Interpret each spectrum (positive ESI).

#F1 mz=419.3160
57.071 (50, C4H9+), 71.086 (100, C5H11+), 79.034 (5), 85.102 (41, C6H13+), 85.867 (4), 122.898 (5), 149.023 (78, C8H5O3+), 173.989 (4), 303.329 (10), 390.698 (5)
ID: Likely formula C26H42O4 ([M+H]+, ion C26H43O4+). (p = 0.97). Observed at 426 s.
Possible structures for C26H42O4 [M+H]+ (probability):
  Diisononyl phthalate, CC(C)CCCCCCOC(=O)c1ccccc1C(=O)OCCCCCCC(C)C: 30%
  Bis(3,5,5-trimethylhexyl) phthalate, CC(CCOC(=O)c1ccccc1C(=O)OCCC(C)CC(C)(C)C)CC(C)(C)C: 5%
  bis(2,4-dimethylheptyl) benzene-1,2-dicarboxylate, CCCC(C)CC(C)COC(=O)c1ccccc1C(=O)OCC(C)CC(C)CCC: 3%
  not listed: 62%

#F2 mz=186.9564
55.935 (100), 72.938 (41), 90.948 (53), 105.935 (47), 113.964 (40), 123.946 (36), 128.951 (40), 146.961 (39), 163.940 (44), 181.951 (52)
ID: Likely inorganic or metal-containing ion. (p = 0.80). Observed at 424 s.

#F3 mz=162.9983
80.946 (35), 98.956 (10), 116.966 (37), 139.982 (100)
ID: Likely inorganic or metal-containing ion. (p = 0.80). Observed at 427 s.

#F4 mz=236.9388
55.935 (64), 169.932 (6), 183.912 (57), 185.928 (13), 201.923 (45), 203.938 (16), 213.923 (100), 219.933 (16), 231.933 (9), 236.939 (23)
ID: Likely inorganic or metal-containing ion. (p = 0.80). Observed at 422 s.

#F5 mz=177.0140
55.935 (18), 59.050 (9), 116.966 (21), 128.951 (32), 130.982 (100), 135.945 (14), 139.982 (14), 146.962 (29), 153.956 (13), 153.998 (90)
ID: Likely inorganic or metal-containing ion. (p = 0.80). Observed at 421 s.

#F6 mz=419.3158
57.071 (53, C4H9+), 71.086 (100, C5H11+), 85.102 (49, C6H13+), 149.023 (95, C8H5O3+), 217.163 (10), 217.176 (37), 303.322 (12), 303.339 (6), 405.342 (5)
ID: Likely formula C26H42O4 ([M+H]+, ion C26H43O4+). (p = 0.96). Observed at 420 s.
Possible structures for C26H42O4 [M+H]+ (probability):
  Diisononyl phthalate, CC(C)CCCCCCOC(=O)c1ccccc1C(=O)OCCCCCCC(C)C: 30%
  Bis(3,5,5-trimethylhexyl) phthalate, CC(CCOC(=O)c1ccccc1C(=O)OCCC(C)CC(C)(C)C)CC(C)(C)C: 5%
  bis(2,4-dimethylheptyl) benzene-1,2-dicarboxylate, CCCC(C)CC(C)COC(=O)c1ccccc1C(=O)OCC(C)CC(C)CCC: 3%
  not listed: 62%

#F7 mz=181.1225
81.070 (6, C6H9+), 93.070 (9, C7H9+ (C4H8O2 lost)), 95.086 (9, C7H11+ (C4H6O2 lost)), 107.086 (22, C8H11+ (C3H6O2 lost)), 116.972 (21), 121.101 (17, C9H13+ (C2H4O2 lost)), 135.117 (37, C10H15+ (CH2O2 lost)), 145.101 (10, C11H13+ (2 H2O lost)), 163.112 (28, C11H15O+ (H2O lost)), 181.122 (100, C11H17O2+ (precursor))
ID: Likely Dihydroactinidiolide, CC1(C)CCCC2(C)OC(=O)C=C12 (C11H16O2, [M+H]+). (p = 0.82). Observed at 421 s.
Possible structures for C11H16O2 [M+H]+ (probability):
  Dihydroactinidiolide, CC1(C)CCCC2(C)OC(=O)C=C12: 82%
  not listed: 18%

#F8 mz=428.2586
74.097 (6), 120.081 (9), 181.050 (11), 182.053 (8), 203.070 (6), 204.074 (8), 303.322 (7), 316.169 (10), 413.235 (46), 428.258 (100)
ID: Low-mass fragments fit 120.081 C8H10N+, 74.097 C4H12N+. Observed at 424 s.

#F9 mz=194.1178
58.066 (30, C3H8N+), 82.934 (5), 107.049 (6, C7H7O+ (C4H9NO lost)), 135.044 (88, C8H7O2+ (C3H9N lost)), 141.971 (8), 149.060 (3), 170.973 (10), 170.997 (3), 176.152 (3), 194.118 (100, C11H16NO2+ (precursor))
ID: [M]+ of C11H16NO2; best candidate, uncertain: (4-carboxyphenyl)methyl-trimethylazanium, C[N+](C)(C)Cc1ccc(C(=O)O)cc1. (p = 0.56). Observed at 421 s.
Possible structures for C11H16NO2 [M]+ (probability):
  (4-carboxyphenyl)methyl-trimethylazanium, C[N+](C)(C)Cc1ccc(C(=O)O)cc1: 56%
  (3-carboxyphenyl)methyl-trimethylazanium, C[N+](C)(C)Cc1cccc(C(=O)O)c1: 6%
  not listed: 38%

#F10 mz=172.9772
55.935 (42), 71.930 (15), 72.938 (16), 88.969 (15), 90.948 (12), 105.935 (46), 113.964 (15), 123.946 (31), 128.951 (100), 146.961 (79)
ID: Likely inorganic or metal-containing ion. (p = 0.80). Observed at 421 s.

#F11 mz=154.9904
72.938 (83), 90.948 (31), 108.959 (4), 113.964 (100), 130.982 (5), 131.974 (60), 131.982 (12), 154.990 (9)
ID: Likely inorganic or metal-containing ion. (p = 0.80). Observed at 424 s.

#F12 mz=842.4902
71.086 (7, C5H11+), 81.070 (7, C6H9+), 83.050 (24, C5H7O+), 88.076 (7, C4H10NO+), 98.097 (5, C6H12N+), 99.081 (9, C6H11O+), 109.065 (100, C7H9O+), 116.071 (5, C5H10NO2+), 174.113 (43, C8H16NO3+), 243.159 (6, C13H23O4+)
ID: Tentatively CCCCCC(=O)OC1C(C)OC(OC2C(C)OC(OC3C(CC=O)CC(C)C(O)C=CC=CCC(C)OC(=O)CC(OC(C)=O)C3OC)C(O)C2N(C)C)CC1(C)O or a related isomer (C43H71NO15, [M+H]+). (p = 0.53). Observed at 425 s.
Possible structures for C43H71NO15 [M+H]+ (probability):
  CCCCCC(=O)OC1C(C)OC(OC2C(C)OC(OC3C(CC=O)CC(C)C(O)C=CC=CCC(C)OC(=O)CC(OC(C)=O)C3OC)C(O)C2N(C)C)CC1(C)O: 16%
  COC1C(OC(C)=O)CC(=O)OC(C)CC=CC=CC(O)C(C)CC(CC=O)C1OC1OC(C)C(OC2CC(C)(O)C(OC(=O)CCC(C)C)C(C)O2)C(N(C)C)C1O: 10%
  CCC(=O)OC1CC(=O)OC(C)CC=CC=CC(O)C(C)CC(CC=O)C(OC2OC(C)C(OC3CC(C)(O)C(OC(=O)CC(C)C)C(C)O3)C(N(C)C)C2O)C1OC: 3%
  not listed: 71%

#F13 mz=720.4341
53.948 (4), 70.066 (4, C4H8N+), 86.097 (12, C5H12N+), 100.076 (100, C5H10NO+), 120.081 (7, C8H10N+), 126.128 (5, C8H16N+), 154.123 (6, C9H16NO+), 261.160 (54, C15H21N2O2+), 289.155 (40, C16H21N2O3+), 402.240 (19, C22H32N3O4+)
ID: Likely Carfilzomib, CC(C)CC(NC(=O)C(CCc1ccccc1)NC(=O)CN1CCOCC1)C(=O)NC(Cc1ccccc1)C(=O)NC(CC(C)C)C(=O)C1(C)CO1 or a close isomer (C40H57N5O7, [M+H]+). (p = 0.80). Observed at 422 s.
Possible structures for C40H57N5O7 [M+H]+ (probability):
  Carfilzomib, CC(C)CC(NC(=O)C(CCc1ccccc1)NC(=O)CN1CCOCC1)C(=O)NC(Cc1ccccc1)C(=O)NC(CC(C)C)C(=O)C1(C)CO1: 80%
  not listed: 20%

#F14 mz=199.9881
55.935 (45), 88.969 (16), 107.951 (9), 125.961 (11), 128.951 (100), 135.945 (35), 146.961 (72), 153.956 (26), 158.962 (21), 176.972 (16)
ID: Likely inorganic or metal-containing ion. (p = 0.80). Observed at 427 s.

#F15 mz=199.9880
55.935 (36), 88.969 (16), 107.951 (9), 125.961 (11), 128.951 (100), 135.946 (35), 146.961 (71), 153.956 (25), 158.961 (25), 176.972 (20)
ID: Likely inorganic or metal-containing ion. (p = 0.80). Observed at 421 s.

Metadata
Mass spectrometer: Q Exactive HF
Preparation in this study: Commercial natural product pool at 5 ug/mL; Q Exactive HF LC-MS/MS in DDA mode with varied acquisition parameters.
Dose: 5 ug/mL
Material: commercial natural products pool
Method: DDA, MS2 resolution 30K
Study: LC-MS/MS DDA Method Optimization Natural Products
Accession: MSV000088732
